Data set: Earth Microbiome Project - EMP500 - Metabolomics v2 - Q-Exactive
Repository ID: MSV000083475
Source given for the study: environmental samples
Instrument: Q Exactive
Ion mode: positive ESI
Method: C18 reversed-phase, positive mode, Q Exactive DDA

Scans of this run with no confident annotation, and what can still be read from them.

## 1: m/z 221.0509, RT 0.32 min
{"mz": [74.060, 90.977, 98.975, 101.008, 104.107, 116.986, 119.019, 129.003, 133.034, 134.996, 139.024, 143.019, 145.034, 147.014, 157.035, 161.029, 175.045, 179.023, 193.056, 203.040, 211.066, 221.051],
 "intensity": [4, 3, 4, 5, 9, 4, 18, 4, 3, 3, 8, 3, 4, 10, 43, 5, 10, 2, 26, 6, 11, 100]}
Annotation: Precursor loses H2O to 203.040, CO to 193.056, CH2O2 to 175.045, CH2O2 + H2O to 157.035.

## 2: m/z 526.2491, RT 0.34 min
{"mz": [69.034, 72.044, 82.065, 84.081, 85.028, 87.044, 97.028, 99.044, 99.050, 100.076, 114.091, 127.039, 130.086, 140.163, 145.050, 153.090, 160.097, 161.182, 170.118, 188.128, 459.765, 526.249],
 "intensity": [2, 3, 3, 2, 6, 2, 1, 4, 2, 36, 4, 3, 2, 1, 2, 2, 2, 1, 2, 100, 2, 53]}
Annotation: Tentative composition C22H40NO13+. (p = 0.67).
Peak formulas, by exact mass: m/z 85.028 C4H5O2+; m/z 99.044 C5H7O2+; m/z 100.076 C5H10NO+; m/z 188.128 C9H18NO3+; m/z 526.249 precursor

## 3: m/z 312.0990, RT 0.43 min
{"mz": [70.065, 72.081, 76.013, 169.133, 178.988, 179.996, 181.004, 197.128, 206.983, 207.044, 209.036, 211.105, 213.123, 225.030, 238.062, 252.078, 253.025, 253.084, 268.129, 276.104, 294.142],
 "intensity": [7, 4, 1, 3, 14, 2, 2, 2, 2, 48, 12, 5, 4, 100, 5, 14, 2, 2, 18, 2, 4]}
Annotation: Tentative composition C11H19N3NaO4S+. This ion alone may not settle the call. (p = 0.52).
Peak formulas, by exact mass: m/z 70.065 C4H8N+; m/z 178.988 C5H4N2NaO2S+; m/z 207.044 C6H11N2O4S+; m/z 209.036 C7H10N2NaO2S+; m/z 211.105 C8H16N2NaO3+; m/z 225.030 C7H10N2NaO3S+ loss of C4H9NO; m/z 238.062 C8H13N3NaO2S+ loss of C3H6O2; m/z 252.078 C9H15N3NaO2S+ loss of C2H4O2

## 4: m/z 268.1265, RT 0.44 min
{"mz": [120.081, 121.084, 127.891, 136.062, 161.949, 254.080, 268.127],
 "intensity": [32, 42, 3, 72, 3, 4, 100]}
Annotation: C10H19N3NaO4+; most likely C10H19N3O4 as [M+Na]+. No structure assigned. This ion alone may not settle the call. (p = 0.83).
Peak formulas, by exact mass: m/z 120.081 C8H10N+; m/z 268.127 precursor

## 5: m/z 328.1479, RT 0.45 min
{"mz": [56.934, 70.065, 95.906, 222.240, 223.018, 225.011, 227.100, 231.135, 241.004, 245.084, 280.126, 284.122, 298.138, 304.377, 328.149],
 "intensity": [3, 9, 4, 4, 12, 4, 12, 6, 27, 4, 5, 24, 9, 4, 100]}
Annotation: Ion formula C12H23N3NaO6+; adduct and structure open. This ion alone may not settle the call. (p = 0.96).
Peak formulas, by exact mass: m/z 70.065 C4H8N+; m/z 227.100 C8H16N2NaO4+; m/z 231.135 C10H19N2O4+ loss of C2H4NNaO2; m/z 280.126 C11H19N3NaO4+ loss of CH4O2; m/z 284.122 C10H19N3NaO5+ loss of C2H4O; m/z 298.138 C11H21N3NaO5+ loss of CH2O; m/z 328.149 precursor

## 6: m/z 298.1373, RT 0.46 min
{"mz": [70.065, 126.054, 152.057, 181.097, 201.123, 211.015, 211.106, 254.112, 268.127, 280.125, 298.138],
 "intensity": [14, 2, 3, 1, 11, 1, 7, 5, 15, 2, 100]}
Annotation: Tentative composition C11H21N3NaO5+. This scan alone may not settle the call. (p = 0.77).
Ranked candidates for C11H21N3O5 [M+Na]+: Val-Gly-Thr, CC(C)C(N)C(=O)NCC(=O)NC(C(=O)O)C(C)O, p=9%; Val-Thr-Gly, CC(C)C(N)C(=O)NC(C(=O)NCC(=O)O)C(C)O, p=6%; CCNC(=O)CCC(NC(=O)C(N)C(C)O)C(=O)O, p=3%; other, p=82%
Peak formulas, by exact mass: m/z 70.065 C4H8N+; m/z 126.054 C6H8NO2+; m/z 181.097 C9H13N2O2+; m/z 201.123 C9H17N2O3+ loss of C2H4NNaO2; m/z 211.106 C8H16N2NaO3+ loss of C3H5NO2; m/z 254.112 C9H17N3NaO4+ loss of C2H4O; m/z 268.127 C10H19N3NaO4+ loss of CH2O; m/z 298.138 precursor

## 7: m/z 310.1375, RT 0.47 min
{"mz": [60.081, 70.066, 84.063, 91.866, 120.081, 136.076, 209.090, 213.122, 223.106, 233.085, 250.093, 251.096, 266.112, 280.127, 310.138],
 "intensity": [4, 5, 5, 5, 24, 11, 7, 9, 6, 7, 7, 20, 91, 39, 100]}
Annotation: Tentative composition C12H21N3NaO5+. This ion alone may not settle the call. (p = 0.57).
Peak formulas, by exact mass: m/z 60.081 C3H10N+; m/z 70.066 C4H8N+; m/z 120.081 C8H10N+; m/z 136.076 C8H10NO+; m/z 209.090 C8H14N2NaO3+; m/z 213.122 C10H17N2O3+ loss of C2H4NNaO2; m/z 223.106 C9H16N2NaO3+ loss of C3H5NO2; m/z 266.112 C10H17N3NaO4+ loss of C2H4O; m/z 280.127 C11H19N3NaO4+ loss of CH2O; m/z 310.138 precursor

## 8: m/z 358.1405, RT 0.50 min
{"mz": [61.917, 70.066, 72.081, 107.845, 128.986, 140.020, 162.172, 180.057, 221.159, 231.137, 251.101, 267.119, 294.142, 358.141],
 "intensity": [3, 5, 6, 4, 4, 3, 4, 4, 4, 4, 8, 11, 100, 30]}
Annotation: Tentative composition C13H25N3NaO5S+. (p = 0.55).
Peak formulas, by exact mass: m/z 70.066 C4H8N+; m/z 72.081 C4H10N+; m/z 180.057 C6H11N3NaS+; m/z 251.101 C10H16N2NaO4+; m/z 294.142 C12H21N3NaO4+ loss of CH4OS; m/z 358.141 precursor

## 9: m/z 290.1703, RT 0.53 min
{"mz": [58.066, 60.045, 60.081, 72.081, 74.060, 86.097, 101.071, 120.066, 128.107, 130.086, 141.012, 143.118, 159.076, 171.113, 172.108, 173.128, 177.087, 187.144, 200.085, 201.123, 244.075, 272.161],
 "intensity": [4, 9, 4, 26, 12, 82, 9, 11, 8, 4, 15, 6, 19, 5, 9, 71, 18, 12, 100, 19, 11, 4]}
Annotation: C12H24N3O5+; most likely C12H23N3O5 as [M+H]+. No structure assigned. (p = 0.87).
Peak formulas, by exact mass: m/z 58.066 C3H8N+; m/z 60.045 C2H6NO+; m/z 60.081 C3H10N+; m/z 72.081 C4H10N+; m/z 74.060 C3H8NO+; m/z 86.097 C5H12N+; m/z 101.071 C4H9N2O+; m/z 120.066 C4H10NO3+; m/z 128.107 C7H14NO+; m/z 130.086 C6H12NO2+; m/z 143.118 C7H15N2O+; m/z 159.076 C6H11N2O3+; m/z 171.113 C8H15N2O2+; m/z 172.108 C7H14N3O2+; m/z 173.128 C8H17N2O2+; m/z 177.087 C6H13N2O4+; m/z 187.144 C9H19N2O2+; m/z 201.123 C9H17N2O3+ loss of C3H7NO2; m/z 272.161 C12H22N3O4+ loss of H2O

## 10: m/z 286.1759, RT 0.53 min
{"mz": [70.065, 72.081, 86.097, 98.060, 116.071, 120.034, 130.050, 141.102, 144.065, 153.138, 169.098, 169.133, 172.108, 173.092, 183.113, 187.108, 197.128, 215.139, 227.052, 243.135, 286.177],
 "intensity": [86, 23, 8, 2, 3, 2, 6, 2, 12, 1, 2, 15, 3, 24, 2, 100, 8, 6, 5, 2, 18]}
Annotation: [M+H]+ of C13H23N3O4; a weak lead is Val-Pro-Ala, CC(NC(=O)C1CCCN1C(=O)C(N)C(C)C)C(=O)O or something close to it. (p = 0.50).
Peak formulas, by exact mass: m/z 70.065 C4H8N+; m/z 72.081 C4H10N+; m/z 86.097 C5H12N+; m/z 130.050 C5H8NO3+; m/z 144.065 C6H10NO3+; m/z 169.133 C9H17N2O+; m/z 173.092 C7H13N2O3+; m/z 187.108 C8H15N2O3+ loss of C5H9NO; m/z 197.128 C10H17N2O2+ loss of C3H7NO2; m/z 215.139 C10H19N2O3+ loss of C3H5NO; m/z 286.177 precursor

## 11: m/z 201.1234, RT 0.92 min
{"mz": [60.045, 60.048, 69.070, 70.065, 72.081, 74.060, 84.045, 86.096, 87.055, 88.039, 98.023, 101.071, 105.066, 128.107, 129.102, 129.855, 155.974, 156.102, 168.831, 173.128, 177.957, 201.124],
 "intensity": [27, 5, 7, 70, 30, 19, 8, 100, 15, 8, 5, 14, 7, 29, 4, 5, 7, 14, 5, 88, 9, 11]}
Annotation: C9H17N2O3+; most likely C9H16N2O3 as [M+H]+. No structure assigned. (p = 0.85).
Ranked candidates for C9H16N2O3 [M+H]+: Cyclo-(Ile-Ser), CCC(C)C1NC(=O)C(CO)NC1=O, p=15%; CC(C)CC1N=C(O)C(CO)N=C1O, p=15%; other, p=70%
Peak formulas, by exact mass: m/z 60.045 C2H6NO+; m/z 69.070 C5H9+; m/z 70.065 C4H8N+; m/z 72.081 C4H10N+; m/z 74.060 C3H8NO+; m/z 84.045 C4H6NO+; m/z 86.096 C5H12N+; m/z 87.055 C3H7N2O+; m/z 88.039 C3H6NO2+; m/z 98.023 C4H4NO2+; m/z 101.071 C4H9N2O+; m/z 105.066 C3H9N2O2+ loss of C6H8O; m/z 128.107 C7H14NO+ loss of C2H3NO2; m/z 129.102 C6H13N2O+ loss of C3H4O2; m/z 156.102 C8H14NO2+ loss of CH3NO; m/z 173.128 C8H17N2O2+ loss of CO; m/z 201.124 precursor

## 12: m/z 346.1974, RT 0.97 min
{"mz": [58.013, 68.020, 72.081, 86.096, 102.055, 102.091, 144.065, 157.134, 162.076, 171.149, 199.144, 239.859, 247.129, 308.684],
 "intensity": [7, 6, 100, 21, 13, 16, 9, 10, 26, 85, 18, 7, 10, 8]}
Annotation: [M+H]+ of C15H27N3O6; a weak lead is Val-Val-Glu, CC(C)C(N)C(=O)NC(C(=O)NC(CCC(=O)O)C(=O)O)C(C)C or something close to it. (p = 0.61).
Ranked candidates for C15H27N3O6 [M+H]+: Val-Val-Glu, CC(C)C(N)C(=O)NC(C(=O)NC(CCC(=O)O)C(=O)O)C(C)C, p=61%; other, p=39%
Peak formulas, by exact mass: m/z 72.081 C4H10N+; m/z 86.096 C5H12N+; m/z 102.055 C4H8NO2+; m/z 102.091 C5H12NO+; m/z 144.065 C6H10NO3+; m/z 157.134 C8H17N2O+; m/z 162.076 C6H12NO4+; m/z 171.149 C9H19N2O+; m/z 199.144 C10H19N2O2+; m/z 247.129 C10H19N2O5+ loss of C5H9NO

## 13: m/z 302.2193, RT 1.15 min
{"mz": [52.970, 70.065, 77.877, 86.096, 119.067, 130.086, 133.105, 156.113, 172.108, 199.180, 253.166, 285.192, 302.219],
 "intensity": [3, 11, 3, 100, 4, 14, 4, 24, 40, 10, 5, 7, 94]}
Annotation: Candidate ion formulas, none certain: C13H28N5O3+ 0.64. The first would be C13H27N5O3 as [M+H]+. Assuming C13H28N5O3+: assigned ions: 285.192 C13H25N4O3+, 253.166 C12H21N4O2+, 199.180 C11H23N2O+, 172.108 C7H14N3O2+, 156.113 C7H14N3O+, 130.086 C6H12NO2+, 86.096 C5H12N+, 70.065 C4H8N+.

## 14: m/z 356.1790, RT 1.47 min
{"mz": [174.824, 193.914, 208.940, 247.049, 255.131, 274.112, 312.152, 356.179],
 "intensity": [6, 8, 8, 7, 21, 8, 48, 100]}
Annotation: Tentative composition C14H27N3NaO6+.

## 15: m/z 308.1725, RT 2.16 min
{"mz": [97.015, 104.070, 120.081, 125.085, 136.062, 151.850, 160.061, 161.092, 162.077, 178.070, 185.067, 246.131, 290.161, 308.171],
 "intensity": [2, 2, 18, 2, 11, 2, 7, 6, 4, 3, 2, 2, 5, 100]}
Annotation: Precursor loses H2O to 290.161. Fragments with one fitting formula: 162.077 C7H8N5+, 161.092 C6H13N2O3+, 160.061 C7H6N5+, 136.062 C5H6N5+, 120.081 C8H10N+, 104.070 C4H10NO2+. Candidate ion formulas, none certain: C14H22N5O3+ 0.47.

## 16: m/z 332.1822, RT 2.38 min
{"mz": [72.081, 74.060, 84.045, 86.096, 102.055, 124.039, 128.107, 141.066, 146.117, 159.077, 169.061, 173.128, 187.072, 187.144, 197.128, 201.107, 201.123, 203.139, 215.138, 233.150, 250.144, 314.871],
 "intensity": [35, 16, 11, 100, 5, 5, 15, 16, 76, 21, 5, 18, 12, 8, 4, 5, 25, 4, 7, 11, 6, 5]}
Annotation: Tentative composition C14H26N3O6+. (p = 0.54).
Peak formulas, by exact mass: m/z 72.081 C4H10N+; m/z 74.060 C3H8NO+; m/z 84.045 C4H6NO+; m/z 86.096 C5H12N+; m/z 102.055 C4H8NO2+; m/z 124.039 C6H6NO2+; m/z 128.107 C7H14NO+; m/z 141.066 C6H9N2O2+; m/z 146.117 C7H16NO2+; m/z 159.077 C6H11N2O3+; m/z 169.061 C7H9N2O3+; m/z 173.128 C8H17N2O2+; m/z 187.072 C7H11N2O4+; m/z 187.144 C9H19N2O2+; m/z 197.128 C10H17N2O2+; m/z 201.123 C9H17N2O3+; m/z 203.139 C9H19N2O3+; m/z 215.138 C10H19N2O3+; m/z 233.150 C10H21N2O4+ loss of C4H5NO2

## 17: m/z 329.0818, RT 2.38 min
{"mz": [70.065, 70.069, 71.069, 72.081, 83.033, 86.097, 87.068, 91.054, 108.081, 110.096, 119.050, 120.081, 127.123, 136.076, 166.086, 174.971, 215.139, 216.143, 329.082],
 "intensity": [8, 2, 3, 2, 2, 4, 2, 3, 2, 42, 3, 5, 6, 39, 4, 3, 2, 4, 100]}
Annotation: Fragments with one fitting formula: 166.086 C9H12NO2+, 136.076 C8H10NO+, 127.123 C7H15N2+, 120.081 C8H10N+, 110.096 C7H12N+, 91.054 C7H7+, 86.097 C5H12N+, 70.065 C4H8N+. Candidate ion formulas, none certain: C9H17N2O11+ 0.13.

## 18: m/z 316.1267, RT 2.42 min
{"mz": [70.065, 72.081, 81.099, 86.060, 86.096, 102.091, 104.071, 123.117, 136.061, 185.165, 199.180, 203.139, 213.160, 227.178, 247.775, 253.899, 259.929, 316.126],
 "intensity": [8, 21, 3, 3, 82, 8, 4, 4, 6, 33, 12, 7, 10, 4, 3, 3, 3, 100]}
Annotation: [M+Na]+ of C14H19N3O4; a weak lead is Phe-Gln, NC(=O)CCC(NC(=O)C(N)Cc1ccccc1)C(=O)O or something close to it. The call may need more than this one scan. (p = 0.53).
Ranked candidates for C14H19N3O4 [M+Na]+: Phe-Gln, NC(=O)CCC(NC(=O)C(N)Cc1ccccc1)C(=O)O, p=53%; other, p=47%
Peak formulas, by exact mass: m/z 70.065 C4H8N+; m/z 72.081 C4H10N+; m/z 86.060 C4H8NO+; m/z 86.096 C5H12N+; m/z 102.091 C5H12NO+; m/z 104.071 C4H10NO2+; m/z 123.117 C9H15+; m/z 316.126 precursor

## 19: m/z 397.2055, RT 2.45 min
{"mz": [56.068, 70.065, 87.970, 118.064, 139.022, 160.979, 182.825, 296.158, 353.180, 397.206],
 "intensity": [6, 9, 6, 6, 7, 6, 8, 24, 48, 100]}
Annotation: Tentative composition C16H30N4NaO6+.

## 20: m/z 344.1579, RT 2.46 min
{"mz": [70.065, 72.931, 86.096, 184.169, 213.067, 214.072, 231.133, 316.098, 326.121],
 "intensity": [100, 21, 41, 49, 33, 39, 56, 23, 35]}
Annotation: [M+Na]+ of C16H23N3O4; a weak lead is Val-Gly-Phe, CC(C)C(N)C(=O)NCC(=O)NC(Cc1ccccc1)C(=O)O or something close to it. This ion alone may not settle the call. (p = 0.65).
Peak formulas, by exact mass: m/z 70.065 C4H8N+; m/z 86.096 C5H12N+; m/z 214.072 C10H11N2NaO2+•; m/z 231.133 C10H19N2O4+

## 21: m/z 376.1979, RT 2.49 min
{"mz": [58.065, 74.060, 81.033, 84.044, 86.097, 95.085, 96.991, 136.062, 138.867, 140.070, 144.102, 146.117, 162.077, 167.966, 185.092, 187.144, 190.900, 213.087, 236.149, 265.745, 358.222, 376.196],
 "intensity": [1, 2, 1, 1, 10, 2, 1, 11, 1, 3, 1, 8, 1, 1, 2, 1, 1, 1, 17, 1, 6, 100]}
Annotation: Tentative composition C18H26N5O4+. (p = 0.57).
Peak formulas, by exact mass: m/z 58.065 C3H8N+; m/z 74.060 C3H8NO+; m/z 81.033 C5H5O+; m/z 84.044 C4H6NO+; m/z 86.097 C5H12N+; m/z 95.085 C7H11+; m/z 136.062 C5H6N5+; m/z 140.070 C7H10NO2+; m/z 144.102 C7H14NO2+; m/z 146.117 C7H16NO2+; m/z 162.077 C7H8N5+; m/z 185.092 C8H13N2O3+; m/z 187.144 C9H19N2O2+; m/z 213.087 C9H13N2O4+; m/z 376.196 precursor

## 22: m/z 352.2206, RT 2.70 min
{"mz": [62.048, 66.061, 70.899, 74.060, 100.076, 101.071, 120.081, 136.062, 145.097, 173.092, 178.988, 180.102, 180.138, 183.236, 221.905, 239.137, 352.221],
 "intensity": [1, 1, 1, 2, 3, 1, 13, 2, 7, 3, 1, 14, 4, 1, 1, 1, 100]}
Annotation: C16H31N3NaO4+; most likely C16H31N3O4 as [M+Na]+. No structure assigned. This scan alone may not settle the call. (p = 0.93).
Peak formulas, by exact mass: m/z 74.060 C3H8NO+; m/z 100.076 C5H10NO+; m/z 101.071 C4H9N2O+; m/z 120.081 C8H10N+; m/z 173.092 C7H13N2O3+; m/z 180.102 C10H14NO2+; m/z 180.138 C11H18NO+; m/z 239.137 C10H20N2NaO3+; m/z 352.221 precursor
